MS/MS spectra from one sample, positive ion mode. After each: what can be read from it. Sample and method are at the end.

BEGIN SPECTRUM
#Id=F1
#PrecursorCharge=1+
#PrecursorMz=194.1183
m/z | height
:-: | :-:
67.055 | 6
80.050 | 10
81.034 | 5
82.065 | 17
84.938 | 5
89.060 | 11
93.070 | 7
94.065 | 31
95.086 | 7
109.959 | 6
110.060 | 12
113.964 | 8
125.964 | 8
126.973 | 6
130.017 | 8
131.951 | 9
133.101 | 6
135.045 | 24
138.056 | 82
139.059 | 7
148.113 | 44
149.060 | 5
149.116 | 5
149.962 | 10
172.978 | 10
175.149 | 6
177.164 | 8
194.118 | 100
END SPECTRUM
C11H16NO2+; most likely C11H15NO2 as [M+H]+. No structure assigned. (p = 0.72). Observed at 4.1 min.

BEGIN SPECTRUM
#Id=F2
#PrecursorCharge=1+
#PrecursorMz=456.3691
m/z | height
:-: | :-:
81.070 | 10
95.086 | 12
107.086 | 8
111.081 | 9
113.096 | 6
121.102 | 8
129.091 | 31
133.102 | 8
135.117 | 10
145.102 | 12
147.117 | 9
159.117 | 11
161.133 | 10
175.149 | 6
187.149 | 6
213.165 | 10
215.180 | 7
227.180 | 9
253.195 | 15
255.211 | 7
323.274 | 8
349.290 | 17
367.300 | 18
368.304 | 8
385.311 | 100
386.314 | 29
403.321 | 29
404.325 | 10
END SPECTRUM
[M+NH4]+ of C26H46O5; a weak lead is CC(O)C(O)CCC(C)C1CCC2C3C(O)CC4CC(O)CCC4(C)C3CC(O)C12C or something close to it. Class: Steroids and steroid derivatives. (p = 0.52). Observed at 4.2 min.
Chance of each structure for C26H46O5 [M+NH4]+: CC(O)C(O)CCC(C)C1CCC2C3C(O)CC4CC(O)CCC4(C)C3CC(O)C12C 0.22; CC(CCC(O)CCO)C1CCC2C3C(O)CC4CC(O)CCC4(C)C3CC(O)C12C 0.13; something else 0.65

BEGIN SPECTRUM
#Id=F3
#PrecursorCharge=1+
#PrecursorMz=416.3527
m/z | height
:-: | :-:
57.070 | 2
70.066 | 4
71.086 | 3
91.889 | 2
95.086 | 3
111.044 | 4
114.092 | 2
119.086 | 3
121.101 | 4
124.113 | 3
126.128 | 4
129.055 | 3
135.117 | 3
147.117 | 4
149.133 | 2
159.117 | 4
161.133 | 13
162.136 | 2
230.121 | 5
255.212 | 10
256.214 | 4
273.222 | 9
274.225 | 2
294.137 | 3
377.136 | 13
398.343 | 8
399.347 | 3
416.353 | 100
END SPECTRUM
Fragments: 273.222 C19H29O+, 255.212 C19H27+, 161.133 C12H17+. The ion is C27H46NO2+. (p = 1.00). Observed at 4.2 min.

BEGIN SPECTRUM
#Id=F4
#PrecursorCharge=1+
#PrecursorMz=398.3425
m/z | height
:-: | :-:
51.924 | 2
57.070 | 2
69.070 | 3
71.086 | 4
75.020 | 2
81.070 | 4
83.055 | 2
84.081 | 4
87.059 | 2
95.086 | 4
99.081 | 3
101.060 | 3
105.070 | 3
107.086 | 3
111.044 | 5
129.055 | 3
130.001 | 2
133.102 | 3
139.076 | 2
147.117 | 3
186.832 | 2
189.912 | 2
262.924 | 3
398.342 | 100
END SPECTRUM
Main product ions: 95.086 C7H11+, 84.081 C5H10N+, 81.070 C6H9+. Ion formula probably C27H44NO+. (p = 0.87). Observed at 4.2 min.
Chance of each structure for C27H43NO [M+H]+: CC(C)CCC(C)C1CCC2C3=C(CCC21C)C1(C)CCC(O)CC1(C#N)CC3 0.13; CC(C)CCCC(C)C1CCC2C3NC(=O)C=C4C=CCCC4(C)C3CCC12C 0.05; CC(C)CCCCC1CCC2C3CC=C4CC(N=C=O)CCC4(C)C3CCC12C 0.04; something else 0.78

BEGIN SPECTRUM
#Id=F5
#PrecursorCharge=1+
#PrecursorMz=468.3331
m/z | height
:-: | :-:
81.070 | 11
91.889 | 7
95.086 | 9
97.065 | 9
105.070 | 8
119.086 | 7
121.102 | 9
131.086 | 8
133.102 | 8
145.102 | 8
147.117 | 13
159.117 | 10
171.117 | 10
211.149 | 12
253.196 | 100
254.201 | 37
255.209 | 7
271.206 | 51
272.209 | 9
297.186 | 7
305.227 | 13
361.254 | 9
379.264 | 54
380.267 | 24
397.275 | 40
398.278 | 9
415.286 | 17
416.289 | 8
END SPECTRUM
C26H46NO6+; most likely C26H42O6 as [M+NH4]+. No structure assigned. Class: Steroids and steroid derivatives. (p = 0.83). Observed at 4.2 min.

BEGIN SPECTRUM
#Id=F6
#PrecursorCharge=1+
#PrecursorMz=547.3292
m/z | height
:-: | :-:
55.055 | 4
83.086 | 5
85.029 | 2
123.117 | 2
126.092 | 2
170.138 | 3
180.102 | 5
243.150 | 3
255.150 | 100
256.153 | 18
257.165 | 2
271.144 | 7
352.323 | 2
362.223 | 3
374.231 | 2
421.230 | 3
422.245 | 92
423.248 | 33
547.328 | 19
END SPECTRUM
Peaks explained: 422.245 C25H32N3O3+, 271.144 C16H19N2O2+, 255.150 C16H19N2O+, 180.102 C10H14NO2+, 83.086 C6H11+. C32H43N4O4+; most likely C32H42N4O4 as [M+H]+. No structure assigned. Class: Tetrapyrroles and derivatives. (p = 0.78). Observed at 4.2 min.

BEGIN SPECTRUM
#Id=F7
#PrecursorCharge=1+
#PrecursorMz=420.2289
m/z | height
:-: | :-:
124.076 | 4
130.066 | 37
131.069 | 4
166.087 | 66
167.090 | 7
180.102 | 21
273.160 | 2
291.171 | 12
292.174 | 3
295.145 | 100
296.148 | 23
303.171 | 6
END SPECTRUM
Ion formula probably C25H30N3O3+. (p = 0.61). Observed at 4.2 min.

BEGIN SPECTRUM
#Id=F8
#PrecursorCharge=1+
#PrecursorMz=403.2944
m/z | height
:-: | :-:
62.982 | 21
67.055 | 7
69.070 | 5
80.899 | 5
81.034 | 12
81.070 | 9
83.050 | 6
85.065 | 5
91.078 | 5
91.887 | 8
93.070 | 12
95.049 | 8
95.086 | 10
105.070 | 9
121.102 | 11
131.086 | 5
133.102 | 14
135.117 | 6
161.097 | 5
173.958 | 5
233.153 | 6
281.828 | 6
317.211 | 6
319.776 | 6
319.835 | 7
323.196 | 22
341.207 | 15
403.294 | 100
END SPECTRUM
C22H40N2NaO3+; most likely C22H40N2O3 as [M+Na]+. No structure assigned. This ion alone may not settle the call. (p = 0.80). Observed at 4.2 min.

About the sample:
Species: Homo sapiens
Acquired on: Q Exactive
Material: feces
Treatment: omnivore diet
Material form: aqueous
Method: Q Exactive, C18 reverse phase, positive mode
Extract: methanol-water (1:1)
Study: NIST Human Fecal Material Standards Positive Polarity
